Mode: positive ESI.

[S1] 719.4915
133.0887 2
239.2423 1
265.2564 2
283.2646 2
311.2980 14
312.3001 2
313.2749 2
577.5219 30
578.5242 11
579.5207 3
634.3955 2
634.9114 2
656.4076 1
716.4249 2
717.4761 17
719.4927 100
The ion is C36H72NaO12+. This ion alone may not settle the call. It comes off at 8.3 min.

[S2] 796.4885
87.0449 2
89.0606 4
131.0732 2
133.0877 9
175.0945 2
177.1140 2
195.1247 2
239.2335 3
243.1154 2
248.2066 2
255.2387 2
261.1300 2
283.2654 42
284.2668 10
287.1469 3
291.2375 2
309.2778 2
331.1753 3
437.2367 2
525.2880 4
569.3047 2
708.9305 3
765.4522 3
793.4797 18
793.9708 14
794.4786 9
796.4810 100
By mass alone: 89.0606 C4H9O2+, 87.0449 C4H7O2+. No formula scored well. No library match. It comes off at 7.5 min.

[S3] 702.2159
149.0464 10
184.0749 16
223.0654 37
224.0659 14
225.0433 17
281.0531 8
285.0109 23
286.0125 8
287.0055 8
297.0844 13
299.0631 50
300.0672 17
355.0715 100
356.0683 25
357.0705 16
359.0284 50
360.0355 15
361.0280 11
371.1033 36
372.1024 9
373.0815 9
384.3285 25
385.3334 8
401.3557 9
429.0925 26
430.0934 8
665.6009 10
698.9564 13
Likely siloxane background ion. It comes off at 9.5 min.

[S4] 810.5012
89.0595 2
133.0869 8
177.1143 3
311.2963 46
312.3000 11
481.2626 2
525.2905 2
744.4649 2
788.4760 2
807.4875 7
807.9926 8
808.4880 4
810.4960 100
By mass alone: 133.0869 C6H13O3+, 89.0595 C4H9O2+. Often a marker: 133.0869 (polyethylene glycol unit); isomers are possible. No formula scored well. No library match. It comes off at 8.1 min.

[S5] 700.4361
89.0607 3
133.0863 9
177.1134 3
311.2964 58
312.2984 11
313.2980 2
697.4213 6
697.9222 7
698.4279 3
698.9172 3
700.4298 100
By mass alone: 133.0863 C6H13O3+, 89.0607 C4H9O2+. Often a marker: 133.0863 (polyethylene glycol unit); isomers are possible. No formula scored well. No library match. It comes off at 8.1 min.

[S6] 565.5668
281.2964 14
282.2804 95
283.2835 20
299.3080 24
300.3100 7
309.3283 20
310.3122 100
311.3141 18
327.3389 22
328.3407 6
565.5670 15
Fragment formulas: 327.3389 C20H43N2O+, 310.3122 C20H40NO+, 299.3080 C18H39N2O+, 282.2804 C18H36NO+. [M+H]+ of C36H72N2O2; probably N-[2-(hexadecanoylamino)ethyl]octadecanamide, CCCCCCCCCCCCCCCCCC(=O)NCCNC(=O)CCCCCCCCCCCCCCC or a near isomer. Class: Fatty Acyls. It comes off at 9.4 min.
Structure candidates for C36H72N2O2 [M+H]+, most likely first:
  N-[2-(hexadecanoylamino)ethyl]octadecanamide, CCCCCCCCCCCCCCCCCC(=O)NCCNC(=O)CCCCCCCCCCCCCCC, p=73%
  other, p=27%

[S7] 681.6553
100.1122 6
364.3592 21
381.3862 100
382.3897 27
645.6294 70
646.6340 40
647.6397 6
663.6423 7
Fragments: 663.6423 C42H83N2O3+, 645.6294 C42H81N2O2+, 381.3862 C24H49N2O+, 364.3592 C24H46NO+. Tentatively CCCCCCC(O)CCCCCCCCCCC(=O)NCCCCCCNC(=O)CCCCCCCCCCC(O)CCCCCC or a related isomer (C42H84N2O4, [M+H]+). It comes off at 9.1 min.
Structure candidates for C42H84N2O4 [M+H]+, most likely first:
  CCCCCCC(O)CCCCCCCCCCC(=O)NCCCCCCNC(=O)CCCCCCCCCCC(O)CCCCCC, p=51%
  CCCCCCCCC(O)CCCCCCCCC(=O)NCCCCCCNC(=O)CCCCCCCCC(O)CCCCCCCC, p=4%
  other, p=45%

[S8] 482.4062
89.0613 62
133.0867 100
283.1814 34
Likely formula C25H52O7 ([M+NH4]+, ion C25H56NO7+). This scan alone may not settle the call. It comes off at 7.7 min.
Structure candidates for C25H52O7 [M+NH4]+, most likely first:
  CCCCCCCCCCCCCOCCOCCOCCOCCOCCOCCO, p=45%
  other, p=55%

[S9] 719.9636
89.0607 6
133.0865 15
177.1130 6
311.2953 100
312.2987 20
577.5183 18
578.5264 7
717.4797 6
By mass alone: 133.0865 C6H13O3+, 89.0607 C4H9O2+. No formula scored well. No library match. It comes off at 8.2 min.

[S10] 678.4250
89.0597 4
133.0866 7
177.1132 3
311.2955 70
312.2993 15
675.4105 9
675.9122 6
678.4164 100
By mass alone: 133.0866 C6H13O3+, 89.0597 C4H9O2+. No formula scored well. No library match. It comes off at 8.2 min.

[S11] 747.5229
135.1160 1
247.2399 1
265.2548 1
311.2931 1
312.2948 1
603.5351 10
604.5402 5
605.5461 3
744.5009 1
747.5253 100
Tentatively CCCCCCCCCCCCCCCCCC(=O)OCCOCCOCCOCCOCCOCCOCCOCCOCCOCCO or a related isomer (C38H76O12, [M+Na]+). This ion alone may not settle the call. It comes off at 8.9 min.

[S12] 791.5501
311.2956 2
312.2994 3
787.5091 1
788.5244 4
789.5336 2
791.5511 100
Best ion formula, uncertain: C40H80NaO13+. This ion alone may not settle the call. It comes off at 8.9 min.

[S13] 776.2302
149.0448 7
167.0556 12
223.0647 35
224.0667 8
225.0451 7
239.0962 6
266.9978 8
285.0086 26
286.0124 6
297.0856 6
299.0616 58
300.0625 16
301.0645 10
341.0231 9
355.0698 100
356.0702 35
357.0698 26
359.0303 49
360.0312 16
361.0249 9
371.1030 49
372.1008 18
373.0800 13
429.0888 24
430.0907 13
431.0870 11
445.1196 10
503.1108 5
Likely siloxane background ion. It comes off at 10.0 min.

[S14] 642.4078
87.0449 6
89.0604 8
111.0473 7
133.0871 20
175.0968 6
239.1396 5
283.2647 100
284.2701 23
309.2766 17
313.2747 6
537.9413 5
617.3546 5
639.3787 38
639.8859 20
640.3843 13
By mass alone: 133.0871 C6H13O3+, 89.0604 C4H9O2+, 87.0449 C4H7O2+. Often a marker: 133.0871 (polyethylene glycol unit); isomers are possible. No formula scored well. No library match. It comes off at 7.5 min.

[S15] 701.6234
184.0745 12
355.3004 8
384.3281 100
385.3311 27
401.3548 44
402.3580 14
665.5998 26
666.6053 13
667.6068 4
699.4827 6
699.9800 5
Fragment formulas: 401.3548 C26H45N2O+, 384.3281 C26H42NO+. Best ion formula, uncertain: C44H81N2O4+. Class: Fatty Acyls. It comes off at 9.1 min.
Structure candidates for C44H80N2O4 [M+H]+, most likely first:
  CCCCCCC(O)CCCCCCCCCCC(=O)NCc1cccc(CNC(=O)CCCCCCCCCCC(O)CCCCCC)c1, p=28%
  CCCCCCC(O)CCCCCCCCCCC(=O)NCc1ccc(CNC(=O)CCCCCCCCCCC(O)CCCCCC)cc1, p=17%
  CCCCCCCC(O)CCCCCCCCCC(=O)NCc1cccc(CNC(=O)CCCCCCCCCC(O)CCCCCCC)c1, p=3%
  other, p=52%

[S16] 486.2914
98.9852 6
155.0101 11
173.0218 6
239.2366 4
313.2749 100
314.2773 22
Likely the lipid LPG 16:0 (C22H45O9P, [M+H]+). The selected precursor is its M+1 isotope peak. It comes off at 6.7 min.

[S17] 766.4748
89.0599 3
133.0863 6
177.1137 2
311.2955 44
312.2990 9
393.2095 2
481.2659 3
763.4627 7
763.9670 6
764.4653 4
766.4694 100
By mass alone: 133.0863 C6H13O3+, 89.0599 C4H9O2+. No formula scored well. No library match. It comes off at 8.1 min.

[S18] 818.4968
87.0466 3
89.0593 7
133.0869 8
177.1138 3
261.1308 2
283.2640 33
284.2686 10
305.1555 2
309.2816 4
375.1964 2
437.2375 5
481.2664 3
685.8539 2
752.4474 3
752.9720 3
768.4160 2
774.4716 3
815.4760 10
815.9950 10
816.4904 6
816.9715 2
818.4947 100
By mass alone: 133.0869 C6H13O3+, 89.0593 C4H9O2+. Often a marker: 133.0869 (polyethylene glycol unit), 89.0593 (polyethylene glycol unit); isomers are possible. No formula scored well. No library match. It comes off at 7.5 min.

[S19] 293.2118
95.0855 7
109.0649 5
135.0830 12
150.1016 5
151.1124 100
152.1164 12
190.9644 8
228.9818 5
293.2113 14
Best ion formula, uncertain: C18H29O3+. The call may need more than this one scan. It comes off at 6.9 min.

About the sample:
Sample origin: Leptospira
Instrument: maXis
This injection: strain: Paris; medium: minimal medium; method: C18 LC-MS/MS positive mode, maXis
Dataset: Leptospira-media-test
Repository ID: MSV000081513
